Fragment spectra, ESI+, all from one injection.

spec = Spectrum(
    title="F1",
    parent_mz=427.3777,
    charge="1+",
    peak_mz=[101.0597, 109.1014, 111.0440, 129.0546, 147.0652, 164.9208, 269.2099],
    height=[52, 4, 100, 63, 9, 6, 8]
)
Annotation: Ion C26H51O4+, likely [M+H]+ of C26H50O4; structure open. Class: Fatty Acyls. (p = 0.99). Eluted at 27.1 min.
Candidates for C26H50O4 [M+H]+, with the chance of each: bis(8-methylnonyl) hexanedioate, CC(C)CCCCCCCOC(=O)CCCCC(=O)OCCCCCCCC(C)C 0.21 | didecyl hexanedioate, CCCCCCCCCCOC(=O)CCCCC(=O)OCCCCCCCCCC 0.08 | bis(5-methyl-2-propan-2-ylhexyl) hexanedioate, CC(C)CCC(COC(=O)CCCCC(=O)OCC(CCC(C)C)C(C)C)C(C)C 0.03 | not listed 0.68

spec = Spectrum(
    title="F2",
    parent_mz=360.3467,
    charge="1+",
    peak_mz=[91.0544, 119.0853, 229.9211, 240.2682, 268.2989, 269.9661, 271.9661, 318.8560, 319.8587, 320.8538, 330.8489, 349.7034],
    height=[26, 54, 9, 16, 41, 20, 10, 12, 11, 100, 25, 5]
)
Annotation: Tentative composition C21H46NO3+. A better scan would help confirm this. Eluted at 27.2 min.

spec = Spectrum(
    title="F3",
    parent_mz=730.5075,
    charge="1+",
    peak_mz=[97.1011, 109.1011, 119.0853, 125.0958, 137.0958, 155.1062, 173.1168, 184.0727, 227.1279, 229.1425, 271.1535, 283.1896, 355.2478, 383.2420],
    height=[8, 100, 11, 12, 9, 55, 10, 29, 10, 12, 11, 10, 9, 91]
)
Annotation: Low-mass fragments fit 119.0853 C9H11+, 109.1011 C8H13+, 97.1011 C7H13+. Formula candidates: C39H72NO11+ (100% of fragment height). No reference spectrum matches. Eluted at 27.3 min.

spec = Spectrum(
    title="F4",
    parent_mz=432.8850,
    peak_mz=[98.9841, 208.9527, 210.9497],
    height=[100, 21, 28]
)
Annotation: Likely inorganic or metal-containing ion. (p = 0.80). Eluted at 27.5 min.

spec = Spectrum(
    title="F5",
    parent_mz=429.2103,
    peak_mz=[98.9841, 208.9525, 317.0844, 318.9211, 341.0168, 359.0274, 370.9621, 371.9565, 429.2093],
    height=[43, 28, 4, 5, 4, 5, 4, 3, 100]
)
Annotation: Ion C20H38NaO4S2+, likely [M+Na]+ of C20H38O4S2; structure open. Another ion of the same compound would help confirm this. (p = 0.87). Eluted at 27.6 min.

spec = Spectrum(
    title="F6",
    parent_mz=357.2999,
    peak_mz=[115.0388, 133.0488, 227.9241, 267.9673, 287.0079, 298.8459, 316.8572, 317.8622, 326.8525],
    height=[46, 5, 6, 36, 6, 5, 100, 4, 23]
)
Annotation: Tentative composition C21H41O4+. Much of the strong signal is not assigned to this ion. Eluted at 27.6 min.

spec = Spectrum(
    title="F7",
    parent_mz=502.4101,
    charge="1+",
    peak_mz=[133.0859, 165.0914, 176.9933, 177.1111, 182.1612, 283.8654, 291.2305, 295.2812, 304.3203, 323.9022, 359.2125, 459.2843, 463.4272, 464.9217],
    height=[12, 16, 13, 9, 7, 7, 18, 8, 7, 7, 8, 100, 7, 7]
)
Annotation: Low-mass fragments fit 165.0914 C10H13O2+, 133.0859 C6H13O3+. No formula scored well. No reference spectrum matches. Eluted at 27.6 min.

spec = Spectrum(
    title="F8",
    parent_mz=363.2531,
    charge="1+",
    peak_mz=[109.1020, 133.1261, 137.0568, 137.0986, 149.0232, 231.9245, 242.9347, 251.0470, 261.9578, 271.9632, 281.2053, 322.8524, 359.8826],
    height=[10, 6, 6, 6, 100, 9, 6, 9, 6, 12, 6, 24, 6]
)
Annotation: [M+H]+ of C22H34O4; a weak lead is Diheptyl phthalate, CCCCCCCOC(=O)c1ccccc1C(=O)OCCCCCCC or something close to it. Class: Benzene and substituted derivatives. A better scan would help confirm this. (p = 0.56). Eluted at 27.8 min.
Candidates for C22H34O4 [M+H]+, with the chance of each: Diheptyl phthalate, CCCCCCCOC(=O)c1ccccc1C(=O)OCCCCCCC 0.18 | Diisoheptyl phthalate, CC(C)CCCCOC(=O)c1ccccc1C(=O)OCCCCC(C)C 0.06 | 2-tetradecoxycarbonylbenzoic acid, CCCCCCCCCCCCCCOC(=O)c1ccccc1C(=O)O 0.03 | diheptan-3-yl benzene-1,2-dicarboxylate, CCCCC(CC)OC(=O)c1ccccc1C(=O)OC(CC)CCCC 0.03 | 2-(12-methyltridecoxycarbonyl)benzoic acid, CC(C)CCCCCCCCCCCOC(=O)c1ccccc1C(=O)O 0.03 | not listed 0.67

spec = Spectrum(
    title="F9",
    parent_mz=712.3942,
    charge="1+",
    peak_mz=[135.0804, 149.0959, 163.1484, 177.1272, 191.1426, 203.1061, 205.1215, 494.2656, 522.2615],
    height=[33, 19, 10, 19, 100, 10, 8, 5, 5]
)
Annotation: Low-mass fragments fit 163.1484 C12H19+, 135.0804 C9H11O+. No formula scored well. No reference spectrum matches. Eluted at 28.0 min.

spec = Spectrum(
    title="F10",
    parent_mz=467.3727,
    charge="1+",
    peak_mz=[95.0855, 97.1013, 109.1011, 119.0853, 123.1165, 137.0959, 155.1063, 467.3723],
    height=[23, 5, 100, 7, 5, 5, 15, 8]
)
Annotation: Peaks explained: 155.1063 C9H15O2+, 123.1165 C9H15+, 119.0853 C9H11+, 109.1011 C8H13+, 97.1013 C7H13+, 95.0855 C7H11+. Tentative composition C28H51O5+. Eluted at 28.1 min.

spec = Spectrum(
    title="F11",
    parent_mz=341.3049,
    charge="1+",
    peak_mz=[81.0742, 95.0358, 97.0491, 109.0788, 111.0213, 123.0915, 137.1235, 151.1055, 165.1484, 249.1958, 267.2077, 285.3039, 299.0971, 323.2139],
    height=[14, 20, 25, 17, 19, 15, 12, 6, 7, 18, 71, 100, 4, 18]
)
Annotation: Tentative composition C21H41O3+. A better scan would help confirm this. Eluted at 28.1 min.

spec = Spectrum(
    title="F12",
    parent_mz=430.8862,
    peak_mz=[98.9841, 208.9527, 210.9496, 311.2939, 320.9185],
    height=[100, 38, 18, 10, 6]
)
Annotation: Likely inorganic or metal-containing ion. (p = 0.80). Eluted at 28.3 min.

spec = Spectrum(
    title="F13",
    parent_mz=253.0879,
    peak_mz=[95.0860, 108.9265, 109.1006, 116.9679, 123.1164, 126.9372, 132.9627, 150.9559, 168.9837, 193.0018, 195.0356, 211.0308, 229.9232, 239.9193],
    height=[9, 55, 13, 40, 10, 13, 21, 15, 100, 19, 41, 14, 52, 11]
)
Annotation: Low-mass fragments fit 123.1164 C9H15+, 109.1006 C8H13+, 95.0860 C7H11+. No formula scored well. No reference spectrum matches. Eluted at 28.3 min.

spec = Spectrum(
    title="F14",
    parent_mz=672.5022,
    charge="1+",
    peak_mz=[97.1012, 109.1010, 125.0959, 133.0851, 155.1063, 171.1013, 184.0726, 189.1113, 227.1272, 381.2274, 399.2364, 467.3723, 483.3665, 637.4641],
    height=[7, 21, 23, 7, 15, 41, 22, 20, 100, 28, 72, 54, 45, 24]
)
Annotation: Neutral losses: H2O + NH3 to 637.4641. Tentative composition C37H70NO9+. Eluted at 28.5 min.

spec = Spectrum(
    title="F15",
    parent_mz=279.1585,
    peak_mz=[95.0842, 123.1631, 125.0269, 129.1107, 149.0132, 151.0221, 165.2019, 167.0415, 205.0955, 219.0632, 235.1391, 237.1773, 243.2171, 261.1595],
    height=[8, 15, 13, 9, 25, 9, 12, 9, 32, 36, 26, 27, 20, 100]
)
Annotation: Composition C16H23O4+; not identified further. A better scan would help confirm this. Much of the strong signal is not assigned to this ion. Eluted at 28.5 min.

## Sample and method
Organism: Homo sapiens
Instrument: LTQ Orbitrap Velos
Run details: treatment: pandemic H1N1 influenza virus (Cal04); extract: MPLEx chloroform/methanol, organic phase (lipids); strain: Calu-3; material: cultured lung cells, lipid extract; time: 36 h; method: lipidomics LC-MS/MS, positive mode, C18 column, LTQ Orbitrap Velos
Data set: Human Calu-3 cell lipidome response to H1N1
Keywords: omics, lipidomics, H7N9
MassIVE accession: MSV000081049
